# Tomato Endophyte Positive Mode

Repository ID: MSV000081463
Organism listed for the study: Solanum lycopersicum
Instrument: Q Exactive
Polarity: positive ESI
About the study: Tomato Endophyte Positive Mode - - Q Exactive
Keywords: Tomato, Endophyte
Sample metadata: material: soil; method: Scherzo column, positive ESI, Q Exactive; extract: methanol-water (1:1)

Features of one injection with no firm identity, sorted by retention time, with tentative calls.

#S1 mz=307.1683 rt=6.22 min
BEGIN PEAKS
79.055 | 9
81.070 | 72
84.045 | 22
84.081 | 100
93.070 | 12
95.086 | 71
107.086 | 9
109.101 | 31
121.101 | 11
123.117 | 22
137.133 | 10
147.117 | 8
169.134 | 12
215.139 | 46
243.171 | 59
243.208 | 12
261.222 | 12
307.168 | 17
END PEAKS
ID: Low-mass fragments fit 169.134 C9H17N2O+, 147.117 C11H15+, 137.133 C10H17+, 123.117 C9H15+, 121.101 C9H13+, 109.101 C8H13+, 107.086 C8H11+, 95.086 C7H11+, 93.070 C7H9+, 84.081 C5H10N+, 84.045 C4H6NO+, 81.070 C6H9+, 79.055 C6H7+. Commonly read as 84.081 (lysine or pipecolate immonium), 84.045 (glutamate or glutamine fragment), though other structures fit. Formula candidates: C13H27N2O4S+, score 0.34. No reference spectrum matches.

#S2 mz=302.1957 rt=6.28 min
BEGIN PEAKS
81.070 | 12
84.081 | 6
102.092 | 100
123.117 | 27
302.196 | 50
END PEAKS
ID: [M+H]+ of C15H27NO5; best candidate, uncertain: CC1(C)CC(OC(=O)CCC(=O)O)CC(C)(C)N1CCO. Estimated probability 0.65.
Chance of each structure for C15H27NO5 [M+H]+: 65% CC1(C)CC(OC(=O)CCC(=O)O)CC(C)(C)N1CCO; 5% CC1(C)CC(O)CC(C)(C)N1CCOC(=O)CCC(=O)O; 4% CCON1C(C)(C)CC(OC(=O)CCC(=O)O)CC1(C)C; 3% CC(O)N1C(C)(C)CC(OC(=O)CCC(=O)O)CC1(C)C; 23% something else
Assigned peaks: 81.070 C6H9+; 84.081 C5H10N+; 102.092 C5H12NO+; 123.117 C9H15+; 302.196 precursor

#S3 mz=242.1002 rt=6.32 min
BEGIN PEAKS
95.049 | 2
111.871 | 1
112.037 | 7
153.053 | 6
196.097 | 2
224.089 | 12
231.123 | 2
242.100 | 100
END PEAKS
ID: Likely pantothenic acid, CC(C)(CO)C(O)C(=O)NCCC(=O)O (C9H17NO5, [M+Na]+). Estimated probability 0.83.
Chance of each structure for C9H17NO5 [M+Na]+: 83% pantothenic acid, CC(C)(CO)C(O)C(=O)NCCC(=O)O; 17% something else
Assigned peaks: 95.049 C6H7O+; 112.037 C3H7NNaO2+; 153.053 C6H10NaO3+ loss of C3H7NO2; 224.089 C9H15NNaO4+ loss of H2O; 242.100 precursor

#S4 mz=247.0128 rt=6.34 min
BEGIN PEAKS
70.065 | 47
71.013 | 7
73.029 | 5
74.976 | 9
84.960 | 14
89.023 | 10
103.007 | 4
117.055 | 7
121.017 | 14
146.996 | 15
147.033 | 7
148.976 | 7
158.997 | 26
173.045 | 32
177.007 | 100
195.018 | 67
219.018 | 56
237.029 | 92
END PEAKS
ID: Probably not a sample metabolite as such: calcium adduct ion, CaC7H11O7+. Estimated probability 0.94.

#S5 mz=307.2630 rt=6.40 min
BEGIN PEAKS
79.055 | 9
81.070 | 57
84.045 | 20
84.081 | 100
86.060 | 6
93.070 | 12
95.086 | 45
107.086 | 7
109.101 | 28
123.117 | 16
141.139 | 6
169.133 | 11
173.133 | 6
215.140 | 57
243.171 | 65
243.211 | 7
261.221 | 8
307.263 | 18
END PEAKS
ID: Low-mass fragments fit 123.117 C9H15+, 109.101 C8H13+, 107.086 C8H11+, 95.086 C7H11+, 93.070 C7H9+, 86.060 C4H8NO+, 84.081 C5H10N+, 84.045 C4H6NO+, 81.070 C6H9+, 79.055 C6H7+. Commonly read as 84.081 (lysine or pipecolate immonium), 84.045 (glutamate or glutamine fragment), though other structures fit. No confident formula. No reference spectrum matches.

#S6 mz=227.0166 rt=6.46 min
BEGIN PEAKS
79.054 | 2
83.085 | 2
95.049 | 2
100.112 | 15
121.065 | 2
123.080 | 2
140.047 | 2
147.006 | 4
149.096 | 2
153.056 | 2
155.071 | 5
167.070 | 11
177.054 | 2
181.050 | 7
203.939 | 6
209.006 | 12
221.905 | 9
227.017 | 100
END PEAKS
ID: C7H8NaO7+; most likely C7H8O7 as [M+Na]+. No structure assigned.

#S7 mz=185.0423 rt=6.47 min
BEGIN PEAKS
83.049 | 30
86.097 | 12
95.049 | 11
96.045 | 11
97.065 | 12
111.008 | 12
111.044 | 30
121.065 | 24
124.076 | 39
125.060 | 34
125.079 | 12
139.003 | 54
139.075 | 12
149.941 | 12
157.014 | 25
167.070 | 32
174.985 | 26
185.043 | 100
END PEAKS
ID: Low-mass fragments fit 111.008 C5H3O3+, 83.049 C5H7O+. No confident formula. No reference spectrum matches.

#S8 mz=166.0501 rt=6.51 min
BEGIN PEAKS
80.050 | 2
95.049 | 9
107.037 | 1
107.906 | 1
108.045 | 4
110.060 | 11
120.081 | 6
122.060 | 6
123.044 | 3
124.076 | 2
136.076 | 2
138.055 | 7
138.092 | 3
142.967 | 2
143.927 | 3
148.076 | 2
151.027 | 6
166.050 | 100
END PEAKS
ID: C8H8NO3+; most likely C8H7NO3 as [M+H]+. No structure assigned. Estimated probability 0.87.
Chance of each structure for C8H7NO3 [M+H]+: 45% Coixol, COc1ccc2nc(O)oc2c1; 11% 5-methoxy-3H-1,3-benzoxazol-2-one, COc1ccc2oc(=O)[nH]c2c1; 44% something else
Assigned peaks: 80.050 C5H6N+ loss of C3H2O3; 95.049 C6H7O+ loss of C2HNO2; 107.037 C6H5NO+•; 108.045 C6H6NO+ loss of C2H2O2; 110.060 C6H8NO+ loss of C2O2; 122.060 C7H8NO+ loss of CO2; 123.044 C7H7O2+ loss of HNCO; 138.055 C7H8NO2+ loss of CO; 151.027 C7H5NO3+•; 166.050 precursor
